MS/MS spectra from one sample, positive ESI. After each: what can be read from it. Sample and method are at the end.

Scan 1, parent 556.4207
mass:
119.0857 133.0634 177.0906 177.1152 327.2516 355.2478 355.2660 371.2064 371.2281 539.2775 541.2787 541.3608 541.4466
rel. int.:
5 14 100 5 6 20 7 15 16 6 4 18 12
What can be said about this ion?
Tentative formulas, best first: C31H58NO7+, score 0.31. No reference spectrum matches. Retention time: 3.6 min.

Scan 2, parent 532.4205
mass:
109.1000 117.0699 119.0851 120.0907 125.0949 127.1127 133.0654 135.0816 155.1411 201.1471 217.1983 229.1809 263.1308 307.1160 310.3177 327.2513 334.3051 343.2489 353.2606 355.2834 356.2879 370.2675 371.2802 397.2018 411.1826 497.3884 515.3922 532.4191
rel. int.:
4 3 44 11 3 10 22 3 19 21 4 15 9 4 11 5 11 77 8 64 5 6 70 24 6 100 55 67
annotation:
- - [C9H11+] - - [C8H15O+] [C9H9O+] - - - - [C13H25O3+] - - - [C19H35O4+] - [C19H35O5+] - [C21H39O4+] - - [C21H39O5+] - - - [C29H55O7+ loss of NH3] [C29H58NO7+ (precursor)]
What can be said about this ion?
Composition C29H58NO7+; not identified further. Class: Glycerolipids. Retention time: 3.6 min.

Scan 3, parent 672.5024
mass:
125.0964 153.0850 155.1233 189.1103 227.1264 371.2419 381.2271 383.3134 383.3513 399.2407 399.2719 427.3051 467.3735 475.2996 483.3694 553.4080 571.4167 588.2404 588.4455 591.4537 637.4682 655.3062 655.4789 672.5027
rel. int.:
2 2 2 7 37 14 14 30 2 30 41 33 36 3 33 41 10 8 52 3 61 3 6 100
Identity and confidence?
Precursor loses H2O + NH3 to 637.4682. Tentative formulas, best first: C37H70NO9+, score 0.54. If right, neutral C37H66O9, [M+NH4]+. Assuming C37H70NO9+: fragments: 655.4789 C37H67O9+, 637.4682 C37H65O8+, 588.4455 C32H62NO8+, 571.4167 C32H59O8+, 553.4080 C32H57O7+, 483.3694 C28H51O6+, 467.3735 C28H51O5+, 427.3051 C24H43O6+, 399.2719 C22H39O6+, 399.2407 C21H35O7+, 383.3134 C23H43O4+, 371.2419 C20H35O6+, 227.1264 C12H19O4+. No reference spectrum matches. Retention time: 3.5 min.

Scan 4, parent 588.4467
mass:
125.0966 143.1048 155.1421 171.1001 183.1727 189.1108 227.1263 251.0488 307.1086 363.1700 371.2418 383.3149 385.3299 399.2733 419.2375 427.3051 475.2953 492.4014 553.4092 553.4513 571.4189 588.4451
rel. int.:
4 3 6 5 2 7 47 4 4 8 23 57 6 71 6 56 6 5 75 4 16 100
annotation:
[C8H13O+] - [C10H19O+] - - - [C12H19O4+] - - - [C20H35O6+] [C23H43O4+] [C23H45O4+] [C22H39O6+] - [C24H43O6+] - - [C32H57O7+ loss of H2O + NH3] - [C32H59O8+ loss of NH3] [C32H62NO8+ (precursor)]
Which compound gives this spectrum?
Tentative composition C32H62NO8+. Retention time: 3.5 min.

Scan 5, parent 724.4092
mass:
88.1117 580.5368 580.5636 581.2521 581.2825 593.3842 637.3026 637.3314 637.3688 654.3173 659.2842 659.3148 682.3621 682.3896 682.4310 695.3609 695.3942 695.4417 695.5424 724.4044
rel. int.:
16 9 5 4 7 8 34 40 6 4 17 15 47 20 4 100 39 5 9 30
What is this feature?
Precursor loses C3H6 to 682.3621. Small ions: 88.1117 C5H14N+. Formula: undetermined. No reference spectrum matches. Retention time: 3.5 min.

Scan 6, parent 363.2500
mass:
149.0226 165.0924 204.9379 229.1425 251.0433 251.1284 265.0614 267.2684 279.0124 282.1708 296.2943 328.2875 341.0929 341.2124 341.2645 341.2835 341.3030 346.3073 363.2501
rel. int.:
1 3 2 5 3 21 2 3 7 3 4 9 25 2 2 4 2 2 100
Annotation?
Composition C20H36NaO4+; not identified further. Another ion of the same compound would help confirm this. Retention time: 3.5 min.

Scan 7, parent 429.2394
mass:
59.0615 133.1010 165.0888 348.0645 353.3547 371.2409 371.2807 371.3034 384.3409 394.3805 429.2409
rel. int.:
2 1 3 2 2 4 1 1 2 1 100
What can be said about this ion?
Small ions: 133.1010 C10H13+, 59.0615 C2H7N2+. Formula: undetermined. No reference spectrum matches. Retention time: 3.6 min.

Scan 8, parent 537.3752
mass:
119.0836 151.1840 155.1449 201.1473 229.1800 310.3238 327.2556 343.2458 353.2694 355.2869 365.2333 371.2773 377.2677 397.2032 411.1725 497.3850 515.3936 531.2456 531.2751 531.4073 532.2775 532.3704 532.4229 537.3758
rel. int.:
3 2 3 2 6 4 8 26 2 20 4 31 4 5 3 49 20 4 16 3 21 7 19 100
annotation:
- - - [C11H21O3+] [C13H25O3+] - [C19H35O4+] - [C21H37O4+] [C21H39O4+] - - [C21H38NaO4+] - - - - - - - - - - [C29H54NaO7+ (precursor)]
What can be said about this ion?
Tentative composition C29H54NaO7+. Retention time: 3.6 min.

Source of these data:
Organism: Mus musculus
Time: 10 months
Material: plasma
Treatment: maternal Western diet plus BPA
Dataset: Metabolomics Workbench ST000670 - GNPS - Exposure to high fat diets and bisphenol
